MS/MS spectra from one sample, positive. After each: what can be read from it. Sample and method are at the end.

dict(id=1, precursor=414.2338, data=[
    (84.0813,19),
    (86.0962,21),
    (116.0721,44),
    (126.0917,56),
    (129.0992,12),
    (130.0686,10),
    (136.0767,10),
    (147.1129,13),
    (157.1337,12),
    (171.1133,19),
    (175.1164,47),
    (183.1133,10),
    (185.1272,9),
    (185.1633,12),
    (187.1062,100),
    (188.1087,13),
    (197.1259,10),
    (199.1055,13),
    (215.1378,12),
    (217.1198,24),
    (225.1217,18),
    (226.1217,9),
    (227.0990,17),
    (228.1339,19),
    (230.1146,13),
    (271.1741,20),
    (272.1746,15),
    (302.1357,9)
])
Fragments with one fitting formula: 157.1337 C8H17N2O+, 126.0917 C7H12NO+, 86.0962 C5H12N+, 84.0813 C5H10N+. Commonly read as 86.0962 (leucine or isoleucine immonium), 84.0813 (lysine or pipecolate immonium), though other structures fit. RT = 2.4 min

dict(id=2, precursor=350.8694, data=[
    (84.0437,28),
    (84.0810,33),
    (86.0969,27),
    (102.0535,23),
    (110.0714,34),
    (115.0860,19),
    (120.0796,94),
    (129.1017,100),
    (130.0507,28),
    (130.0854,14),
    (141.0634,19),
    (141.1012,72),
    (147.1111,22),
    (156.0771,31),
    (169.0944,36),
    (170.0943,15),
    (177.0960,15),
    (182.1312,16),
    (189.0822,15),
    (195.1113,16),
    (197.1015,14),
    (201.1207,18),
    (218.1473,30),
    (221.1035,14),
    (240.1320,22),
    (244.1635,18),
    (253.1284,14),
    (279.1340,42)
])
Fragments with one fitting formula: 115.0860 C5H11N2O+, 86.0969 C5H12N+, 84.0810 C5H10N+, 84.0437 C4H6NO+. Commonly read as 86.0969 (leucine or isoleucine immonium), 84.0810 (lysine or pipecolate immonium), 84.0437 (glutamate or glutamine fragment), though other structures fit. RT = 2.4 min

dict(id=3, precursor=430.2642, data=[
    (84.0418,13),
    (84.0809,8,"C5H10N+"),
    (86.0965,17,"C5H12N+"),
    (101.0693,6),
    (102.0536,7),
    (110.0688,9),
    (127.0826,5),
    (129.1033,18),
    (130.0486,49,"C5H8NO3+"),
    (130.0845,7),
    (141.1013,7,"C7H13N2O+"),
    (143.1171,42,"C7H15N2O+"),
    (147.0763,100,"C5H11N2O3+"),
    (153.0669,6),
    (155.0804,7,"C7H11N2O2+"),
    (157.1342,10,"C8H17N2O+"),
    (159.0795,8,"C11H11O+"),
    (171.1128,19,"C8H15N2O2+"),
    (173.1296,11),
    (185.1250,5),
    (187.0675,7),
    (187.1048,20),
    (199.1073,6,"C9H15N2O3+"),
    (201.1245,7),
    (215.1414,5,"C15H19O+"),
    (226.1185,7,"C10H16N3O3+"),
    (231.0981,5,"C9H15N2O5+ (loss of C10H21N3O)"),
    (260.1600,11,"C11H22N3O4+ (loss of C8H14N2O2)")
])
Ion C19H36N5O6+, likely [M+H]+ of C19H35N5O6; structure open. RT = 2.6 min

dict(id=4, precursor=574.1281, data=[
    (97.0298,9),
    (102.0564,3),
    (110.0716,3),
    (136.0617,100,"C5H6N5+"),
    (137.0640,7),
    (146.0605,8,"C9H8NO+"),
    (147.0741,4),
    (147.1151,3),
    (157.0644,3),
    (169.0962,3),
    (175.1215,4,"C11H15N2+"),
    (187.0692,4),
    (187.1089,13),
    (188.0686,7),
    (200.1381,3),
    (201.1208,3),
    (202.0777,4),
    (203.0903,3),
    (209.0545,3),
    (209.0955,3),
    (216.0977,4),
    (227.0652,6),
    (244.1668,11),
    (246.1390,3),
    (258.1424,5),
    (262.1084,3),
    (373.2029,3),
    (572.3516,4)
])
Ion C19H25N7O12P+, likely [M+H]+ of C19H24N7O12P; structure open. RT = 2.3 min.
Structure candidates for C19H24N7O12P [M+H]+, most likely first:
Nc1ncnc2c1ncn2C1OC(CO)C(OP(=O)(O)OCC2OC(n3ccc(=O)[nH]c3=O)C(O)C2O)C1O, p=23%
Uridylyladenosine, Nc1ncnc2c1ncn2C1OC(COP(=O)(O)OC2C(CO)OC(n3ccc(=O)[nH]c3=O)C2O)C(O)C1O, p=9%
Nc1ncnc2c1ncn2C1OC(COP(=O)(O)OCC2OC(n3ccc(=O)[nH]c3=O)C(O)C2O)C(O)C1O, p=4%
Nc1ncnc2c1ncn2C1OC(COP(=O)(O)OC2C(O)C(CO)OC2n2ccc(O)nc2=O)C(O)C1O, p=4%
Nc1ncnc2c1ncn2C1OC(CC(OP(=O)(O)O)C2OC(n3ccc(=O)[nH]c3=O)C(O)C2O)C(O)C1O, p=4%
not listed, p=56%

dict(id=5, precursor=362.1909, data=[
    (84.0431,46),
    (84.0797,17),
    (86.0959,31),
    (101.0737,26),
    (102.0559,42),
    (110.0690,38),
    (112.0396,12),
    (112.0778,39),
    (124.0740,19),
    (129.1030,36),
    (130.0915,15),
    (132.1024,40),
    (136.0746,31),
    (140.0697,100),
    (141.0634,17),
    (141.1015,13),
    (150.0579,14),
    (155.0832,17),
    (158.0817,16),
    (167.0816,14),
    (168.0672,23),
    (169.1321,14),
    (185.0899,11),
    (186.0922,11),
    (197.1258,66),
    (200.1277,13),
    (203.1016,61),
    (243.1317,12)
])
Fragments with one fitting formula: 132.1024 C6H14NO2+, 112.0396 C5H6NO2+, 86.0959 C5H12N+, 84.0797 C5H10N+. Commonly read as 86.0959 (leucine or isoleucine immonium), 84.0797 (lysine or pipecolate immonium), though other structures fit. RT = 2.5 min

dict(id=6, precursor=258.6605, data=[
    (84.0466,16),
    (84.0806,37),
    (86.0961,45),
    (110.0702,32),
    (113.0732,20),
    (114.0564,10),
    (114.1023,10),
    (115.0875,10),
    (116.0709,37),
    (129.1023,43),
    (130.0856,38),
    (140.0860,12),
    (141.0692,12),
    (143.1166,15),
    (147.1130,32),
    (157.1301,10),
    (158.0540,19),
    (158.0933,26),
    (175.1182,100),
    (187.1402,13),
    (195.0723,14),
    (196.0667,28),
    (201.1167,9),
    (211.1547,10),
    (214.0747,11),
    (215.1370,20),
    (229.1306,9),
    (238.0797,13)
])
Not annotated. RT = 2.5 min

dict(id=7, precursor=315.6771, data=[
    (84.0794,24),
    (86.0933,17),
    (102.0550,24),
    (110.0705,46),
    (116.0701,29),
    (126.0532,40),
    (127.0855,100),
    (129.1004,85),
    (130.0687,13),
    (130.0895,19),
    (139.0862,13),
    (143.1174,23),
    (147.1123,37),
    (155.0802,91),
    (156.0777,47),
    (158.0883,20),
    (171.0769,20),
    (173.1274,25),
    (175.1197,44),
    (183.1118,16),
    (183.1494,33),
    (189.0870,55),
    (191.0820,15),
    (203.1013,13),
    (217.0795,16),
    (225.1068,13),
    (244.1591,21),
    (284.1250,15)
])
Fragments with one fitting formula: 110.0705 C5H8N3+, 102.0550 C4H8NO2+. Commonly read as 110.0705 (histidine immonium), though other structures fit. RT = 2.5 min

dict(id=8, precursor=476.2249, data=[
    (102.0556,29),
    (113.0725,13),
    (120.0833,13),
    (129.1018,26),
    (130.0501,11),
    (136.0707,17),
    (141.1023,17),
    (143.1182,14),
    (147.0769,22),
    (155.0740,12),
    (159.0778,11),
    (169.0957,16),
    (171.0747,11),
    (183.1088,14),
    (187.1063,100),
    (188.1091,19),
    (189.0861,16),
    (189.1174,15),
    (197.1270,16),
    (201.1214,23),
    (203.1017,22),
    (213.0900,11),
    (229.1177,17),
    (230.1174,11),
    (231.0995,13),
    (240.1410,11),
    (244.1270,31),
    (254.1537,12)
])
Fragments with one fitting formula: 143.1182 C7H15N2O+, 141.1023 C7H13N2O+, 130.0501 C5H8NO3+, 102.0556 C4H8NO2+. RT = 2.6 min

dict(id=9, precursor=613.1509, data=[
    (97.0297,24),
    (101.0722,7),
    (118.0724,9),
    (135.0450,12),
    (136.0622,100),
    (137.0682,17),
    (152.0576,42),
    (153.0619,10),
    (187.0737,14),
    (188.0737,27),
    (193.1016,13),
    (197.1273,8),
    (203.1046,13),
    (203.1379,8,"C9H19N2O3+"),
    (205.1045,8),
    (214.0814,10),
    (226.1116,8),
    (227.0712,9),
    (244.0919,8),
    (248.1265,7),
    (269.1064,8),
    (285.1166,16),
    (309.0416,10),
    (314.1340,7),
    (348.0698,67),
    (349.0704,18),
    (444.0994,8),
    (462.1046,22)
])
Tentatively Nc1nc2c(ncn2C2OC(CO)C(O)C2OP(=O)(O)OCC2OC(n3cnc4c(N)ncnc43)C(O)C2O)c(=O)[nH]1 or a related isomer (C20H25N10O11P, [M+H]+). RT = 2.3 min.
Structure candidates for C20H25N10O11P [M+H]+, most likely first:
Nc1nc2c(ncn2C2OC(COP(=O)(O)OC3C(CO)OC(n4cnc5c(N)ncnc54)C3O)C(O)C2O)c(=O)[nH]1, p=20%
Nc1nc2c(ncn2C2OC(CO)C(OP(=O)(O)OCC3OC(n4cnc5c(N)ncnc54)C(O)C3O)C2O)c(=O)[nH]1, p=17%
Nc1nc2c(ncn2C2OC(CO)C(O)C2OP(=O)(O)OCC2OC(n3cnc4c(N)ncnc43)C(O)C2O)c(=O)[nH]1, p=15%
COC1OC(n2cnc3c(N)ncnc32)C(O)C1OP(=O)(O)OCC1OC(n2cnc3c(=O)[nH]c(N)nc32)C(O)C1O, p=4%
not listed, p=44%

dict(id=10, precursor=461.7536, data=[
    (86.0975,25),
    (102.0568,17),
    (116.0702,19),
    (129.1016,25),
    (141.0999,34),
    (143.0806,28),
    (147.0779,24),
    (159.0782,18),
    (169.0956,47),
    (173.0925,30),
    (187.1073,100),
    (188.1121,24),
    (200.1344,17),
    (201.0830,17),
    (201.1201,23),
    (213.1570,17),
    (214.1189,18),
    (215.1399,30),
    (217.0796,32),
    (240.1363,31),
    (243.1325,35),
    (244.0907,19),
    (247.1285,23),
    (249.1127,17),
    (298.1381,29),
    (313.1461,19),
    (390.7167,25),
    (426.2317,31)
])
Fragments with one fitting formula: 143.0806 C6H11N2O2+, 116.0702 C5H10NO2+. RT = 2.6 min

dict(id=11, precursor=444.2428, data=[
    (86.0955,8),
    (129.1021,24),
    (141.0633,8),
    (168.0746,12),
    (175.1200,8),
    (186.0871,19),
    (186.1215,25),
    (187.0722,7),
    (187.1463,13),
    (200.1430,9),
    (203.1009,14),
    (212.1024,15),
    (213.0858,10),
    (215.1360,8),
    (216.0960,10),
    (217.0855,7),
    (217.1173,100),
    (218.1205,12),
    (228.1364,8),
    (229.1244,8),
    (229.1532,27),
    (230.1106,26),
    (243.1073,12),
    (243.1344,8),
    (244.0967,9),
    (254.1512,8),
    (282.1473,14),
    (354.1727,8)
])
Fragments with one fitting formula: 86.0955 C5H12N+. RT = 2.6 min

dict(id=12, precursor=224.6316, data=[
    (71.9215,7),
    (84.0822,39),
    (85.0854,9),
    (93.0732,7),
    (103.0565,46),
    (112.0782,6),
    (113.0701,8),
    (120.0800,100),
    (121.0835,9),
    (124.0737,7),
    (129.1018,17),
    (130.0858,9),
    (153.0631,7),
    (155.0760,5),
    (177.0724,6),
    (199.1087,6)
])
Unassigned. RT = 2.4 min

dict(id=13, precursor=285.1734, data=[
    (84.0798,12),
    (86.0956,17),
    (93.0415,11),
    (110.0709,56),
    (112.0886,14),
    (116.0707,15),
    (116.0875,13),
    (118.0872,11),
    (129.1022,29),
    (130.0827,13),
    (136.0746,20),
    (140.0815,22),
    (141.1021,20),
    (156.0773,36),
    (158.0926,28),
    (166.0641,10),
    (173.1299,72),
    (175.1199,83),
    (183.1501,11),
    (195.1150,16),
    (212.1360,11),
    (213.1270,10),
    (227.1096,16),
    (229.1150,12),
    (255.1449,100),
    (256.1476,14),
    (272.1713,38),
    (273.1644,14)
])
Fragments with one fitting formula: 86.0956 C5H12N+, 84.0798 C5H10N+. Commonly read as 86.0956 (leucine or isoleucine immonium), though other structures fit. RT = 2.5 min

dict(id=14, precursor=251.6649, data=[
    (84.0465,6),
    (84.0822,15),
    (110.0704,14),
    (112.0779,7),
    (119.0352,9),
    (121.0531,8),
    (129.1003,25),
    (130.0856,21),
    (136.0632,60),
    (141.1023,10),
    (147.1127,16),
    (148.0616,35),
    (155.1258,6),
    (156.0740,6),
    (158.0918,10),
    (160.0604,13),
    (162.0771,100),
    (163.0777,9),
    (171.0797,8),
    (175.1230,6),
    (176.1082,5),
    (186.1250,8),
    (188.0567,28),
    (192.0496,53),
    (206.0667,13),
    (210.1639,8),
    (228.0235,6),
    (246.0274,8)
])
No confident match or formula. RT = 2.4 min

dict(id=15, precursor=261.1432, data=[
    (84.0440,100,"C4H6NO+ (loss of C7H15NO4)"),
    (84.0834,3),
    (85.0276,6,"C4H5O2+ (loss of C7H16N2O3)"),
    (85.0478,4),
    (86.0953,19,"C5H12N+ (loss of C6H9NO5)"),
    (95.0605,3),
    (96.0438,4),
    (103.0546,4),
    (109.0801,2),
    (110.0703,11),
    (111.0921,2),
    (114.0552,11,"C5H8NO2+ (loss of C6H13NO3)"),
    (120.0829,3),
    (122.0823,2),
    (124.1132,2),
    (130.0506,8,"C5H8NO3+ (loss of C6H13NO2)"),
    (132.1056,2),
    (142.0501,16,"C6H8NO3+ (loss of C5H13NO2)"),
    (152.1073,3),
    (156.0693,3),
    (169.0855,5,"C9H13O3+ (loss of C2H8N2O2)"),
    (198.1107,4),
    (244.1100,2)
])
Likely gamma-Glutamylleucine, CC(C)CC(NC(=O)CCC(N)C(=O)O)C(=O)O or a close isomer (C11H20N2O5, [M+H]+). RT = 2.3 min.
Structure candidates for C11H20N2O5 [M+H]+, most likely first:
gamma-Glutamylleucine, CC(C)CC(NC(=O)CCC(N)C(=O)O)C(=O)O, p=45%
gamma-Glu-Ile, CCC(C)C(NC(=O)CCC(N)C(=O)O)C(=O)O, p=5%
CC(C)CC(NC(CCC(N)=O)C(=O)O)C(=O)O, p=4%
Glu-Leu, CC(C)CC(NC(=O)C(N)CCC(=O)O)C(=O)O, p=3%
not listed, p=43%

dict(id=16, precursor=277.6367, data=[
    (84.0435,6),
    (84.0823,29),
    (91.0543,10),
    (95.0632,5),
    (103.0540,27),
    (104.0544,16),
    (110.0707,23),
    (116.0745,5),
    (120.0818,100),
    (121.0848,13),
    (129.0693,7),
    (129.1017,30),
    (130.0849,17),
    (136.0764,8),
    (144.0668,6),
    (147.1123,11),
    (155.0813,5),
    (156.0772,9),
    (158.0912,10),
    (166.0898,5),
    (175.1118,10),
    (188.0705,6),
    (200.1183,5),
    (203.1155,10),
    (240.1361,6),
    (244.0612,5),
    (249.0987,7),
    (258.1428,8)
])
Not annotated. RT = 2.5 min

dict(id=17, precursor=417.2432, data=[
    (85.0850,12),
    (86.0954,56,"C5H12N+"),
    (101.0652,15),
    (102.0529,16),
    (110.0750,15),
    (112.0866,35,"C5H10N3+"),
    (116.0705,48,"C5H10NO2+"),
    (126.0934,16),
    (129.0996,22),
    (130.0952,18),
    (143.1216,25),
    (155.0809,18,"C7H11N2O2+"),
    (155.1155,13),
    (156.1126,27,"C7H14N3O+"),
    (157.1021,12),
    (158.0939,26),
    (171.1138,13),
    (173.1254,43),
    (175.1186,100,"C6H15N4O2+"),
    (184.1081,14,"C8H14N3O2+"),
    (185.1653,12,"C10H21N2O+"),
    (187.1047,24),
    (197.1274,22,"C10H17N2O2+"),
    (200.1360,14),
    (201.0875,12),
    (201.1198,23),
    (271.1759,23,"C12H23N4O3+ (loss of C5H10N2O3)"),
    (417.2420,49,"C17H33N6O6+ precursor")
])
Ion C17H33N6O6+, likely [M+H]+ of C17H32N6O6; structure open. This scan alone may not settle the call. RT = 2.4 min

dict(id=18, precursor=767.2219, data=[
    (129.1035,24),
    (187.1067,5,"C8H15N2O3+"),
    (195.0843,5),
    (199.0986,6),
    (202.0818,6),
    (215.1357,6),
    (226.1189,8,"C10H16N3O3+"),
    (232.0974,6,"C13H14NO3+"),
    (240.1320,5),
    (246.1823,5),
    (252.0725,97),
    (253.0753,17),
    (257.1253,8),
    (258.1073,10),
    (294.1525,5),
    (345.1377,5),
    (357.1363,5),
    (358.1754,7),
    (384.1142,100),
    (385.1096,6),
    (431.1975,5),
    (470.1694,8),
    (567.2833,7),
    (597.3158,5),
    (622.0371,5),
    (646.3253,5),
    (687.7188,6),
    (765.4073,6)
])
Tentatively S-N6-succinyladenosine, O=C(O)CC(Nc1ncnc2c1ncn2C1OC(CO)C(O)C1O)C(=O)O (C14H17N5O8, [2M+H]+). This ion alone may not settle the call. RT = 2.4 min

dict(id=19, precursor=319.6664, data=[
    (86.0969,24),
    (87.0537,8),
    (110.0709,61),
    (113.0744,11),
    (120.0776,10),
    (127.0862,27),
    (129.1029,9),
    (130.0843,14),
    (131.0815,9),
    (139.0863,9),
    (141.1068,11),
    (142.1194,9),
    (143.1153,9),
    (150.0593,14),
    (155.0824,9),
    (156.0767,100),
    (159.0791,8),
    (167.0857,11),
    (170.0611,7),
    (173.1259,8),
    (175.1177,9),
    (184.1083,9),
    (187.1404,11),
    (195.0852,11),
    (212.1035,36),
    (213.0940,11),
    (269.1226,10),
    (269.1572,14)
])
Fragments with one fitting formula: 86.0969 C5H12N+. Commonly read as 86.0969 (leucine or isoleucine immonium), though other structures fit. RT = 2.5 min

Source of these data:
Sample origin: Mus musculus
Acquired on: maXis
Preparation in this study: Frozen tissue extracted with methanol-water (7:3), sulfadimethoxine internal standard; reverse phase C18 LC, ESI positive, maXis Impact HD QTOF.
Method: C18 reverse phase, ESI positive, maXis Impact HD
Material: duodenum
Extract: methanol-water (7:3)
Treatment: gavage of Taurocholic acid
Health: healthy
Background: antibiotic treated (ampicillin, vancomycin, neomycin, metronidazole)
Study: Antibiotic Mice All Tissue
